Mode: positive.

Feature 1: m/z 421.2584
Very strong (>60%) at m/z 127.112 [C8H15O+].
Strong (25-60%) at m/z 126.053 318.277 363.334.
Medium (5-25%) at m/z 109.101 [C8H13+] 111.117 [C8H15+] 129.127 [C8H17O+] 149.023 [C8H5O3+] 296.294.
Weak (<5%) at m/z 123.117 [C9H15+].
Annotation: Best ion formula, uncertain: C24H37O6+. Confidence 0.80. tR 612 s.

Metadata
Instrument: Q Exactive
Run type: blank
Method: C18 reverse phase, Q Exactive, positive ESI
Project: Lab ETNP 2017 and 2018
Tags: DOM, marine metabolomes
